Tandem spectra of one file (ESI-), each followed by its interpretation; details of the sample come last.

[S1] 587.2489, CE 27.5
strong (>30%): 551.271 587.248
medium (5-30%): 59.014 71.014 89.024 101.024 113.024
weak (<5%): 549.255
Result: Neutral losses: HCl to 551.271. Small ions: 113.024 C5H5O3-, 101.024 C4H5O3-, 89.024 C3H5O3-, 71.014 C3H3O2-, 59.014 C2H3O2-. Commonly read as 89.024 (lactate), though other structures fit. No confident formula. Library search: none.

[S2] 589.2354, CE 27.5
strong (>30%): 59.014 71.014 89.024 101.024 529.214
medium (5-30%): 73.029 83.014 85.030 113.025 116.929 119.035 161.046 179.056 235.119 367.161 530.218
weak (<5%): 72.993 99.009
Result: C23H41O17-; most likely C21H38O15 as [M+CH3COO]-. No structure assigned. Class: Organooxygen compounds. Estimated probability 0.74.
Annotated peaks: 59.014 C2H3O2-; 71.014 C3H3O2-; 73.029 C3H5O2-; 83.014 C4H3O2-; 85.030 C4H5O2-; 89.024 C3H5O3-; 99.009 C4H3O3-; 101.024 C4H5O3-; 113.025 C5H5O3-; 119.035 C4H7O4-; 161.046 C6H9O5-; 179.056 C6H11O6-; 235.119 C10H19O6-; 367.161 C15H27O10-; 529.214 C21H37O15- (loss of C2H4O2)

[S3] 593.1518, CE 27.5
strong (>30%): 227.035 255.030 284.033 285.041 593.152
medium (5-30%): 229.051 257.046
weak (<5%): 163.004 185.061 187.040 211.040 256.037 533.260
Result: Tentatively kaempferol-3-O-rutinoside, CC1OC(OCC2OC(Oc3c(-c4ccc(O)cc4)oc4cc(O)cc(O)c4c3=O)C(O)C(O)C2O)C(O)C(O)C1O or a related isomer (C27H30O15, [M-H]-). Estimated probability 0.67.
Structure candidates for C27H30O15 [M-H]-, most likely first: kaempferol-3-O-rutinoside, CC1OC(OCC2OC(Oc3c(-c4ccc(O)cc4)oc4cc(O)cc(O)c4c3=O)C(O)C(O)C2O)C(O)C(O)C1O: 67%; Kaempferol-3-O-glucoside-3''-rhamnoside, CC1OC(OC2C(O)C(CO)OC(Oc3c(-c4ccc(O)cc4)oc4cc(O)cc(O)c4c3=O)C2O)C(O)C(O)C1O: 3%; Kaempferol-7-O-neohesperidoside, CC1OC(OC2C(Oc3c(-c4ccc(O)cc4)oc4cc(O)cc(O)c4c3=O)OC(CO)C(O)C2O)C(O)C(O)C1O: 3%; none of these: 27%
Annotated peaks: 187.040 C11H7O3-; 211.040 C13H7O3-; 227.035 C13H7O4-; 229.051 C13H9O4-; 257.046 C14H9O5-; 284.033 C15H8O6-•; 285.041 C15H9O6-; 593.152 C27H29O15- precursor

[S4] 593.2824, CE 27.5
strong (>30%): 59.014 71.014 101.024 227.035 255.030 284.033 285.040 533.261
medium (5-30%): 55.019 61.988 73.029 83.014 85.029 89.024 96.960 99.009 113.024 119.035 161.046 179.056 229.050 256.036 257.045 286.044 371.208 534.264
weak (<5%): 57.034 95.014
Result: Neutral losses: C2H4O2 to 533.261. Ranked ion formulas (unconfirmed): C27H45O14-, score 0.64. If C27H45O14-: fragments: 533.261 C25H41O12-, 371.208 C19H31O7-, 285.040 C15H9O6-, 257.045 C14H9O5-, 229.050 C13H9O4-, 227.035 C13H7O4-, 179.056 C6H11O6-, 161.046 C6H9O5-, 119.035 C4H7O4-, 113.024 C5H5O3-, 101.024 C4H5O3-, 99.009 C4H3O3-, 95.014 C5H3O2-, 89.024 C3H5O3-, 85.029 C4H5O2-, 83.014 C4H3O2-, 73.029 C3H5O2-, 71.014 C3H3O2-, 59.014 C2H3O2-, 57.034 C3H5O-, 55.019 C3H3O-. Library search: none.

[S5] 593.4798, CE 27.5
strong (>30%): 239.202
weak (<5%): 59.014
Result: Best ion formula, uncertain: C36H65O6-. Estimated probability 0.60.
Annotated peaks: 59.014 C2H3O2-; 239.202 C15H27O2-

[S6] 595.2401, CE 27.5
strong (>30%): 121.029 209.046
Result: Ranked ion formulas (unconfirmed): C29H39O13-, score 0.75. Top candidate: [M-H]- of C29H40O13. If C29H39O13-: peaks explained: 209.046 C10H9O5-, 121.029 C7H5O2-. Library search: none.

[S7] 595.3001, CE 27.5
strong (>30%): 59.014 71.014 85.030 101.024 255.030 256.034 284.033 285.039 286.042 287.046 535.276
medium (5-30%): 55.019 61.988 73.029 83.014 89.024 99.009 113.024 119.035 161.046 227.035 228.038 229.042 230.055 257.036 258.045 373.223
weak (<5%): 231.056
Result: Small ions: 161.046 C6H9O5-, 119.035 C4H7O4-, 113.024 C5H5O3-, 101.024 C4H5O3-, 99.009 C4H3O3-, 89.024 C3H5O3-, 85.030 C4H5O2-, 83.014 C4H3O2-, 73.029 C3H5O2-, 71.014 C3H3O2-, 59.014 C2H3O2-, 55.019 C3H3O-. Commonly read as 161.046 (hexose fragment), 113.024 (hexuronic acid or hexose fragment), 89.024 (lactate), though other structures fit. No confident formula. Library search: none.

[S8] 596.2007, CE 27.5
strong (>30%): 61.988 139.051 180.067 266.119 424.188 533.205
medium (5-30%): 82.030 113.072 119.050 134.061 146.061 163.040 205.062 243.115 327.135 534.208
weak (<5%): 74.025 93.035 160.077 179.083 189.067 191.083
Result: Small ions: 139.051 C6H7N2O2-, 113.072 C5H9N2O-, 82.030 C4H4NO-. No confident formula. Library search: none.

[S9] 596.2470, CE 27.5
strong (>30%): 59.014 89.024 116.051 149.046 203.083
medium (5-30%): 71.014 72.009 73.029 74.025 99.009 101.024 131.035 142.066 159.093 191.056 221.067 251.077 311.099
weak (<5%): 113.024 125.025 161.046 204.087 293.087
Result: Small ions: 159.093 C10H11N2-, 149.046 C5H9O5-, 142.066 C10H8N-, 131.035 C5H7O4-, 116.051 C8H6N-, 101.024 C4H5O3-, 99.009 C4H3O3-, 89.024 C3H5O3-, 74.025 C2H4NO2-, 73.029 C3H5O2-, 72.009 C2H2NO2-, 71.014 C3H3O2-, 59.014 C2H3O2-. Commonly read as 89.024 (lactate), 74.025 (glycinate), though other structures fit. Ranked ion formulas (unconfirmed): C28H34N7O8-, score 0.10. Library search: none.

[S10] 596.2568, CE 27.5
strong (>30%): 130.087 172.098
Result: Ranked ion formulas (unconfirmed): C25H42NO15-, score 0.70; C26H46NO10S2-, score 0.19. If C25H42NO15-: fragments: 172.098 C8H14NO3-, 130.087 C6H12NO2-. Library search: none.

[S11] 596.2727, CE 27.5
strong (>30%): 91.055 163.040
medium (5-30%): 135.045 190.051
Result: Small ions: 91.055 C7H7-. Ranked ion formulas (unconfirmed): C29H42NO12-, score 0.15. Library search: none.

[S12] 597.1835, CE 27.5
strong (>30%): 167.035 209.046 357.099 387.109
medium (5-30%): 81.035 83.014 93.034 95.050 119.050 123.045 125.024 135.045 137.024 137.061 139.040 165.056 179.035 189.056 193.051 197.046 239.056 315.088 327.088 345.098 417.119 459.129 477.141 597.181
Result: [M-H]- of C27H34O15; best candidate, uncertain: Phloretin + C-Hex, C-Hex, O=C(CCc1ccc(O)cc1)c1c(O)c(C2OC(CO)C(O)C(O)C2O)c(O)c(C2OC(CO)C(O)C(O)C2O)c1O. Estimated probability 0.53.
Structure candidates for C27H34O15 [M-H]-, most likely first: Phloretin + C-Hex, C-Hex, O=C(CCc1ccc(O)cc1)c1c(O)c(C2OC(CO)C(O)C(O)C2O)c(O)c(C2OC(CO)C(O)C(O)C2O)c1O: 53%; none of these: 47%
Annotated peaks: 81.035 C5H5O-; 83.014 C4H3O2-; 93.034 C6H5O-; 95.050 C6H7O-; 119.050 C8H7O-; 123.045 C7H7O2-; 125.024 C6H5O3-; 135.045 C8H7O2-; 137.024 C7H5O3-; 137.061 C8H9O2-; 139.040 C7H7O3-; 165.056 C9H9O3-; 167.035 C8H7O4-; 179.035 C9H7O4-; 189.056 C11H9O3-; 193.051 C10H9O4-; 197.046 C9H9O5-; 209.046 C10H9O5-; 239.056 C11H11O6-; 315.088 C17H15O6-; 327.088 C18H15O6-; 345.098 C18H17O7-; 357.099 C19H17O7-; 387.109 C20H19O8-; 417.119 C21H21O9-; 459.129 C23H23O10-; 477.141 C23H25O11-; 597.181 C27H33O15- precursor

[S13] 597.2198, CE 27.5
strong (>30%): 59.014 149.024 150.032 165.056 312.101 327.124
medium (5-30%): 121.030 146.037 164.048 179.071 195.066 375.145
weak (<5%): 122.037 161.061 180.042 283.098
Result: Tentatively Citrusin A, COc1cc(C=CCO)ccc1OC(CO)C(O)c1ccc(OC2OC(CO)C(O)C(O)C2O)c(OC)c1 or a related isomer (C26H34O12, [M+CH3COO]-). Class: Lignan glycosides. Estimated probability 0.53.
Structure candidates for C26H34O12 [M+CH3COO]-, most likely first: Citrusin A, COc1cc(C=CCO)ccc1OC(CO)C(O)c1ccc(OC2OC(CO)C(O)C(O)C2O)c(OC)c1: 53%; COc1ccc(C=CCO)cc1OC(CO)C(O)c1ccc(OC2OC(CO)C(O)C(O)C2O)c(OC)c1: 8%; COc1cc(C(O)C(CO)Oc2ccc(C=CCOC3OC(CO)C(O)C(O)C3O)cc2OC)ccc1O: 3%; none of these: 36%
Annotated peaks: 59.014 C2H3O2-; 121.030 C7H5O2-; 146.037 C9H6O2-•; 149.024 C8H5O3-; 150.032 C8H6O3-•; 164.048 C9H8O3-•; 165.056 C9H9O3-; 179.071 C10H11O3-; 195.066 C10H11O4-; 312.101 C18H16O5-•; 327.124 C19H19O5-; 375.145 C20H23O7-

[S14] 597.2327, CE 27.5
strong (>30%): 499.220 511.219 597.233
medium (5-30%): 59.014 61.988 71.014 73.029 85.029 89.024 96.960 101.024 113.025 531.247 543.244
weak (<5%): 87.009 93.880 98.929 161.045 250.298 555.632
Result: Small ions: 161.045 C6H9O5-, 113.025 C5H5O3-, 101.024 C4H5O3-, 89.024 C3H5O3-, 87.009 C3H3O3-, 85.029 C4H5O2-, 73.029 C3H5O2-, 71.014 C3H3O2-, 59.014 C2H3O2-. Commonly read as 113.025 (hexuronic acid or hexose fragment), 89.024 (lactate), though other structures fit. No confident formula. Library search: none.

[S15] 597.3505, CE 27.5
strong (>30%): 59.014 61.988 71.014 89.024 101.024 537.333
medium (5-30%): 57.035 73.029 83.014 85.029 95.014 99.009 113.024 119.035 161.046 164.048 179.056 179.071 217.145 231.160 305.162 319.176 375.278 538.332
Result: Small ions: 119.035 C4H7O4-, 113.024 C5H5O3-, 101.024 C4H5O3-, 99.009 C4H3O3-, 95.014 C5H3O2-, 89.024 C3H5O3-, 85.029 C4H5O2-, 83.014 C4H3O2-, 73.029 C3H5O2-, 71.014 C3H3O2-, 59.014 C2H3O2-, 57.035 C3H5O-. Commonly read as 113.024 (hexuronic acid or hexose fragment), 89.024 (lactate), though other structures fit. No confident formula. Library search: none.

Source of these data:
Organism listed for the study: Manihot esculenta
MS platform: Q Exactive
Title: Reference metabolome of Manihot esculenta, several tissues, redundant spectra removed
